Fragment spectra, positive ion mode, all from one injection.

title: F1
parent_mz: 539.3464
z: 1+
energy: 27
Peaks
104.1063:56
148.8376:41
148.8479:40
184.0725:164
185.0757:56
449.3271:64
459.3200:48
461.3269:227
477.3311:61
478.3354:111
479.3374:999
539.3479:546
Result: Best ion formula, uncertain: C32H52KO4+. This ion alone may not settle the call. Much of the strong signal is not assigned to this ion. It comes off at 5.9 min.

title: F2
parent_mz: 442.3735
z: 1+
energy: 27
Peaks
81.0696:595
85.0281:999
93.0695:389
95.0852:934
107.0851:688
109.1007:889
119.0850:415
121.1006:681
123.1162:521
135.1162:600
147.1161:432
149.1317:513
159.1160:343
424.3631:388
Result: The ion is C30H49O2+. Likely class: Prenol lipids. The selected precursor is its M+1 isotope peak. It comes off at 5.9 min.

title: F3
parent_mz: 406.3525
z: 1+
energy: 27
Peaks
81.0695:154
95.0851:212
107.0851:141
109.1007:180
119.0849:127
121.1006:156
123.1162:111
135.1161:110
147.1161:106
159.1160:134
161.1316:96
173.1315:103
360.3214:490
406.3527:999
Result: Best ion formula, uncertain: C30H45+. The selected precursor is its M+1 isotope peak. It comes off at 5.9 min.

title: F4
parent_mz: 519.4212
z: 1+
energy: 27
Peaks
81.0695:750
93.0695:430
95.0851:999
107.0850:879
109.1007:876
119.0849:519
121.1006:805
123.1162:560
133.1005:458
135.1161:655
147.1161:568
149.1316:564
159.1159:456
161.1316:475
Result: C32H56NO4+; most likely C32H52O4 as [M+NH4]+. No structure assigned. The selected precursor is its M+1 isotope peak. It comes off at 5.9 min.

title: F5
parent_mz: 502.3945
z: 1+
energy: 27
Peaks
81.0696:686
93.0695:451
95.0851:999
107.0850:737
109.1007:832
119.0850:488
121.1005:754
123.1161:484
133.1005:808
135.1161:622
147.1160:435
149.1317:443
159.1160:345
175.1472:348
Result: The ion is C32H53O4+. Likely class: Prenol lipids. The selected precursor is its M+1 isotope peak. It comes off at 5.9 min.

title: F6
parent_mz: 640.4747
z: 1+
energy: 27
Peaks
81.0695:453 (C6H9+)
93.0695:440 (C7H9+)
95.0851:442 (C7H11+)
97.1007:646 (C7H13+)
107.0850:433 (C8H11+)
109.1007:407 (C8H13+)
125.0954:999 (C8H13O+)
133.1005:351 (C10H13+)
139.1110:522 (C9H15O+)
151.1109:413 (C10H15O+)
189.1110:613 (C9H17O4+)
223.1315:493 (C13H19O3+)
277.2145:934 (C18H29O2+)
293.2091:557 (C18H29O3+)
Result: Best ion formula, uncertain: C36H66NO8+. It comes off at 5.9 min.

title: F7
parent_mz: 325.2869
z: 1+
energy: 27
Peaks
81.0696:379 (C6H9+)
95.0851:452 (C7H11+)
107.0849:431 (C8H11+)
109.1007:375 (C8H13+)
121.1006:438 (C9H13+)
123.1163:312 (C9H15+)
147.1160:308 (C11H15+ (loss of C13H22))
149.1315:360 (C11H17+ (loss of C13H20))
159.1160:405 (C12H15+ (loss of C12H22))
161.1316:363 (C12H17+ (loss of C12H20))
175.1472:596 (C13H19+ (loss of C11H18))
201.1626:448 (C15H21+ (loss of C9H16))
215.1780:370 (C16H23+ (loss of C8H14))
325.2871:999 (C24H37+ (precursor))
Result: The ion is C24H37+. This scan alone may not settle the call. It comes off at 5.9 min.

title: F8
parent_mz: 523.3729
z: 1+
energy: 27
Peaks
463.3518:999 (C30H48NaO2+ (loss of C2H4O2))
523.3727:220 (C32H52NaO4+ (precursor))
Result: C32H52NaO4+; most likely C32H52O4 as [M+Na]+. No structure assigned. This scan alone may not settle the call. It comes off at 5.9 min.

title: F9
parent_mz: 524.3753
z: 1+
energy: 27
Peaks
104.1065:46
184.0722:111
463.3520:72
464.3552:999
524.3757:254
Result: C32H52NaO4+; most likely C32H52O4 as [M+Na]+. No structure assigned. The selected precursor is its M+1 isotope peak. It comes off at 5.9 min.

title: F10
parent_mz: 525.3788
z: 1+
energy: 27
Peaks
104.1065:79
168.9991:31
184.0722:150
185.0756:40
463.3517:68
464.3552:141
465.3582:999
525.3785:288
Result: Best ion formula, uncertain: C32H52NaO4+. The selected precursor is its M+2 isotope peak. It comes off at 5.9 min.

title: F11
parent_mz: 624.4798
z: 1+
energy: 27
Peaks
81.0695:197 (C6H9+)
93.0695:152 (C7H9+)
95.0851:203 (C7H11+)
97.1008:160 (C7H13+)
99.0800:160 (C6H11O+)
109.1007:151 (C8H13+)
125.0954:254 (C8H13O+)
135.1161:174 (C10H15+)
151.1109:295 (C10H15O+)
161.1316:254 (C12H17+)
189.1111:224 (C9H17O4+)
259.2038:154 (C18H27O+)
277.2145:999 (C18H29O2+)
295.2248:173 (C18H31O3+)
Result: Best ion formula, uncertain: C36H66NO7+. It comes off at 6.0 min.

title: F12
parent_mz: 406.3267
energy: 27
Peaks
81.0696:331 (C6H9+)
95.0851:434 (C7H11+)
107.0851:316 (C8H11+)
109.1006:388 (C8H13+)
119.0850:271 (C9H11+)
121.1005:321 (C9H13+)
123.1162:270 (C9H15+)
135.1161:218 (C10H15+)
147.1160:233 (C11H15+)
149.1316:221 (C11H17+)
159.1161:235 (C12H15+)
161.1316:214 (C12H17+)
360.3215:999 (C22H43NNaO+ (loss of CH2O2))
406.3260:470 (C23H45NNaO3+ (precursor))
Result: C23H45NNaO3+; most likely C23H45NO3 as [M+Na]+. No structure assigned. This ion alone may not settle the call. The spectrum may be mixed. It comes off at 6.0 min.

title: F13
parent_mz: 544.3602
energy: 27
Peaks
127.0747:76 (C7H11O2+)
133.1004:999 (C10H13+)
146.9809:79
147.0795:55 (C10H11O+)
149.0952:41 (C10H13O+)
153.0901:138 (C9H13O2+)
171.1005:66 (C9H15O3+)
213.1472:108 (C12H21O3+)
231.1579:46 (C12H23O4+)
339.2872:36
485.2610:102
Result: Best ion formula, uncertain: C32H50NO6+. It comes off at 6.0 min.

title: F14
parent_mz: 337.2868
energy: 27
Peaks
81.0696:268 (C6H9+)
95.0851:290 (C7H11+)
107.0850:275 (C8H11+)
109.1006:388 (C8H13+)
119.0847:202 (C9H11+)
121.1008:264 (C9H13+)
133.1003:212 (C10H13+)
135.1160:211 (C10H15+)
159.1160:259 (C12H15+ (loss of C13H22))
161.1312:247 (C12H17+ (loss of C13H20))
213.1625:257 (C16H21+ (loss of C9H16))
241.1938:198 (C18H25+ (loss of C7H12))
281.2247:214 (C21H29+ (loss of C4H8))
337.2867:999 (C25H37+ (precursor))
Result: Best ion formula, uncertain: C25H37+. It comes off at 6.0 min.

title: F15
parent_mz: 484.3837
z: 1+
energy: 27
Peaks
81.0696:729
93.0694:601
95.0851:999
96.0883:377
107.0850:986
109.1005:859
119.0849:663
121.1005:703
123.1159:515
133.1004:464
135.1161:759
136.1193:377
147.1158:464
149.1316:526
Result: C32H51O3+; most likely C32H50O3 as [M+H]+. No structure assigned. Likely class: Prenol lipids. The selected precursor is its M+1 isotope peak. It comes off at 6.0 min.

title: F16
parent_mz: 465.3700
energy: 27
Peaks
81.0695:519 (C6H9+)
93.0695:424 (C7H9+)
95.0852:598 (C7H11+)
107.0850:613 (C8H11+)
109.1008:562 (C8H13+)
121.1006:527 (C9H13+)
133.1006:386 (C10H13+)
135.1161:370 (C10H15+)
147.1160:519 (C11H15+)
159.1159:508 (C12H15+)
360.0253:336
361.0234:543
362.0238:999
405.3491:457 (C30H45+ (loss of C2H4O2))
Result: Best ion formula, uncertain: C32H49O2+. It comes off at 6.0 min.

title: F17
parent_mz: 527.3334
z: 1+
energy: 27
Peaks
89.0594:45
91.0538:49 (C7H7+)
133.1004:999 (C10H13+)
147.0796:48 (C10H11O+)
153.0901:30
Result: C32H47O6+; most likely C32H46O6 as [M+H]+. No structure assigned. It comes off at 6.0 min.

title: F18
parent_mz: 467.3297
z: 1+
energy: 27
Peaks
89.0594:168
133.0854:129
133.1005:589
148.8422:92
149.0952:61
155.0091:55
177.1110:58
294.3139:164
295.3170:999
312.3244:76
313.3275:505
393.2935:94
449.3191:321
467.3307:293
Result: Best ion formula, uncertain: C23H49NO6P+. The selected precursor is its M+1 isotope peak. It comes off at 6.0 min.

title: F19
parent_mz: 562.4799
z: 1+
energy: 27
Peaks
219.1730:117 (C15H23O+)
284.2929:413 (C18H38NO+)
305.2093:22 (C19H29O3+)
562.4795:999 (C35H64NO4+ (precursor))
Result: Best ion formula, uncertain: C35H64NO4+. It comes off at 6.1 min.

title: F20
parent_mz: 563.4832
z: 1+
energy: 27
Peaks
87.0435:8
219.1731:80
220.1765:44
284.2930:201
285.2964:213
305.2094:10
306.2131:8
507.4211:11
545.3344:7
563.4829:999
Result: Best ion formula, uncertain: C35H64NO4+. The selected precursor is its M+1 isotope peak. It comes off at 6.1 min.

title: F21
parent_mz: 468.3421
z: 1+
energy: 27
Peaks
75.0436:628 (C3H7O2+)
85.1006:383 (C6H13+)
89.0592:999
98.9835:369 (H4O4P+)
133.0852:911
133.1003:560 (C10H13+)
155.0092:346 (C3H8O5P+)
173.0197:393 (C3H10O6P+)
177.1110:436
188.1268:360 (C9H18NO3+)
283.1735:410
296.3205:342
327.3235:525 (C21H43O2+ (loss of C2H8NO4P))
425.2985:567 (C21H46O6P+ (loss of C2H5N))
Result: Tentatively the lipid LPE O-18:0 (C23H50NO6P, [M+H]+). This scan alone may not settle the call. It comes off at 6.1 min.

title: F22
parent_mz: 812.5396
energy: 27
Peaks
86.0960:31
184.0722:999 (C5H15NO4P+)
629.4717:60
Result: The ion is C44H79NO10P+. This scan alone may not settle the call. It comes off at 6.1 min.

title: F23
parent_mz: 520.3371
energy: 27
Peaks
104.1064:96 (C5H14NO+)
184.0721:999 (C5H15NO4P+)
502.3263:33
Result: Tentatively the lipid LPC 18:2 (C26H50NO7P, [M+H]+). It comes off at 6.1 min.

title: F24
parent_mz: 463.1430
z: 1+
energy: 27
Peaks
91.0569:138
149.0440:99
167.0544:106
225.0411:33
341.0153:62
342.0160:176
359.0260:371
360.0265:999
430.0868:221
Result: Reads as siloxane background ion. This scan alone may not settle the call. It comes off at 6.1 min.

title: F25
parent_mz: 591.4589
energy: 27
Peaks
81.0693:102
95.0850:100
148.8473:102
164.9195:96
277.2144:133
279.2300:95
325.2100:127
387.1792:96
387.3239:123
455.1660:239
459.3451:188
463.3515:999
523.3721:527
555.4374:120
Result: Best ion formula, uncertain: C36H63O6+. This ion alone may not settle the call. Much of the strong signal is not assigned to this ion. It comes off at 6.1 min.

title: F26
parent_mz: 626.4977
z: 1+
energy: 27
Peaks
81.0695:289 (C6H9+)
95.0851:381 (C7H11+)
99.0798:253 (C6H11O+)
109.1005:206 (C8H13+)
125.0951:216 (C8H13O+)
151.1111:314 (C10H15O+)
161.1313:196 (C12H17+)
163.1107:195 (C11H15O+)
189.1107:198 (C9H17O4+)
277.2145:792 (C18H29O2+)
278.2178:219
279.2306:999 (C18H31O2+)
295.2255:372 (C18H31O3+)
528.3888:280 (C29H54NO7+ (loss of C7H14))
Result: Best ion formula, uncertain: C36H68NO7+. It comes off at 6.1 min.

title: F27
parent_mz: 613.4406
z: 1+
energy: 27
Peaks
80.8817:11
195.0094:11
197.1642:14
237.7505:11
283.8318:12
317.2069:55
319.2228:25
409.0102:12
513.3517:23 (C30H50NaO5+ (loss of C6H12O))
595.4288:81 (C36H60NaO5+ (loss of H2O))
613.4396:999 (C36H62NaO6+ (precursor))
Result: C36H62NaO6+; most likely C36H62O6 as [M+Na]+. No structure assigned. It comes off at 6.2 min.
Possible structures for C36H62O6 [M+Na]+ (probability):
CCCCCC1OC1CC=CCCCCCCCC(=O)OOC(=O)CCCCCCCC=CCC1OC1CCCCC (in silico), p=0.12
not listed, p=0.88

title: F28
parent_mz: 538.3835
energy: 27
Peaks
104.1064:639 (C5H14NO+)
184.0721:999 (C5H15NO4P+)
283.2609:206 (C18H35O2+)
460.3237:113
478.3342:483
520.3717:131 (C27H55NO6P+ (loss of H2O))
538.3872:214 (C27H57NO7P+ (precursor))
Result: Probably LPC 19:0, C27H56NO7P, as [M+H]+. It comes off at 6.2 min.

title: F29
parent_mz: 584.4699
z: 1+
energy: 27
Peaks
89.0593:938 (C4H9O2+)
131.0695:50 (C6H11O3+)
133.0852:999 (C6H13O3+)
177.1110:378 (C8H17O4+)
201.1892:42
230.2352:46
327.1978:75 (C14H31O8+)
357.9596:44
371.2248:281 (C16H35O9+)
403.9374:45
448.2778:44
500.7721:51
528.0446:42
578.8921:53
Result: [M+NH4]+ of C30H62O9; a weak lead is CCCCCCCCCCCCCCOCCOCCOCCOCCOCCOCCOCCOCCO or something close to it. Likely class: Organooxygen compounds. It comes off at 6.3 min.
Possible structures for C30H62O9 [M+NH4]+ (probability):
CCCCCCCCCCCCCCOCCOCCOCCOCCOCCOCCOCCOCCO, p=0.59
not listed, p=0.41

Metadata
Species: Helicoverpa armigera
Mass spectrometer: Thermo Fusion Tribrid Orbitrap
Study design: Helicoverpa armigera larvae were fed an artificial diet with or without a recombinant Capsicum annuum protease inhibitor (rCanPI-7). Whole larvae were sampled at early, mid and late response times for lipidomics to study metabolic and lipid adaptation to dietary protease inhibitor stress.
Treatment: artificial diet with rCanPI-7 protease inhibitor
Medium: artificial diet
Time: mid response (12-24 h)
Method: positive mode
Material: whole larvae
Data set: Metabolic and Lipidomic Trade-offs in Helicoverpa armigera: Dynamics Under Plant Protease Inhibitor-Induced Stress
